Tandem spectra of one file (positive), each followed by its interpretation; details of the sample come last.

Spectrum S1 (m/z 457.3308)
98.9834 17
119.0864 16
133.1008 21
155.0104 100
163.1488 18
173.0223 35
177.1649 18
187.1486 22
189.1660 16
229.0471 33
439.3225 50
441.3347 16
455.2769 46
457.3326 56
Tentative composition C22H50O7P+. May be an in-source fragment. Estimated probability 0.80. RT 441 s.
Fragment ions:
457.3326 precursor
187.1486 C14H19+
177.1649 C13H21+
163.1488 C12H19+
155.0104 C3H8O5P+
133.1008 C10H13+
119.0864 C9H11+
98.9834 H4O4P+

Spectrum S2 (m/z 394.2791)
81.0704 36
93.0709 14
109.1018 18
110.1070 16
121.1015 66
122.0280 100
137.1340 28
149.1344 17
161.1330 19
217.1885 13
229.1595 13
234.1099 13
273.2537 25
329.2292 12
Ion C23H40NO2S+, likely [M+H]+ of C23H39NO2S; structure open. Class: Prenol lipids. This scan alone may not settle the call. Estimated probability 0.89. RT 441 s.
Fragment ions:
329.2292 C22H33S+
229.1595 C16H21O+
161.1330 C12H17+
122.0280 C3H8NO2S+
121.1015 C9H13+
109.1018 C8H13+
93.0709 C7H9+
81.0704 C6H9+
Possible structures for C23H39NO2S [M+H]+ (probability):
S-geranylgeranyl-cysteine, CC(C)=CCCC(C)=CCCC(C)=CCCC(C)=CCSCC(N)C(=O)O (0.36)
CC(C)=CCCC(C)=CCC(C=C(C)CCC=C(C)C)SCC(N)C(=O)O (0.05)
CC(C)=CCCC(C)=CCCC(C)=CCCC(C)=CCNC(CS)C(=O)O (0.05)
none of these (0.54)

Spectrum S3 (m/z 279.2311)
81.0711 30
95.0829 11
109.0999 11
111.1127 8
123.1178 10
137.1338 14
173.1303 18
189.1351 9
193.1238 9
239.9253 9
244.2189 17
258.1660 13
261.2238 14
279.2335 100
Tentative composition C18H31O2+. RT 425 s.

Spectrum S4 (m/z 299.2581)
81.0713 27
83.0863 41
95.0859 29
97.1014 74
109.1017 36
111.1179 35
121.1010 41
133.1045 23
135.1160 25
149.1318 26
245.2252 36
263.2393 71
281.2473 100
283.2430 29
Composition C18H35O3+; not identified further. Estimated probability 1.00. RT 443 s.
Fragment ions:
281.2473 C18H33O2+
245.2252 C18H29+
149.1318 C11H17+
135.1160 C10H15+
121.1010 C9H13+
111.1179 C8H15+
109.1017 C8H13+
97.1014 C7H13+
95.0859 C7H11+
83.0863 C6H11+

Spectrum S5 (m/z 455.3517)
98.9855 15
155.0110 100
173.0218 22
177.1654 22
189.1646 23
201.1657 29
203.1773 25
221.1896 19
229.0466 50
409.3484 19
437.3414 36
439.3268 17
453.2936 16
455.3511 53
Tentative composition C30H47O3+. This ion alone may not settle the call. RT 438 s.

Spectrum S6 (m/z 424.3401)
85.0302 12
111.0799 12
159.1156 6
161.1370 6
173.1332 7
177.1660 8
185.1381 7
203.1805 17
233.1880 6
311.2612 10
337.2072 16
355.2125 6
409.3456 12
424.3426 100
Tentative composition C25H46NO4+. This scan alone may not settle the call. RT 443 s.

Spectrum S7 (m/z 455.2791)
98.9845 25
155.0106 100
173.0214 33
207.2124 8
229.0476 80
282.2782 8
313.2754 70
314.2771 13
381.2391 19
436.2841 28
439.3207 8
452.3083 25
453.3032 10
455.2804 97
[M+H]+ of C21H43O8P; a weak lead is CCCCCCCCCCCCCC(=O)OCC(O)COP(=O)(O)OCC(O)CC or something close to it. Class: Glycerophospholipids. Estimated probability 0.52. RT 430 s.
Fragment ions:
455.2804 precursor
381.2391 C18H38O6P+
313.2754 C19H37O3+
229.0476 C6H14O7P+
207.2124 C15H27+
173.0214 C3H10O6P+
155.0106 C3H8O5P+
98.9845 H4O4P+

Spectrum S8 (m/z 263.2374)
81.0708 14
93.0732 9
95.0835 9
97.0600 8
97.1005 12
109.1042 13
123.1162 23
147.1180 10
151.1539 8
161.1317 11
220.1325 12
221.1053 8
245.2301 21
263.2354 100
Composition C18H31O+; not identified further. RT 445 s.

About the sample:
Source: Mus musculus
Mass spectrometer: Bruker impact HD (Q-TOF)
Time: embryonic day 17.5
Material: cecum
Title: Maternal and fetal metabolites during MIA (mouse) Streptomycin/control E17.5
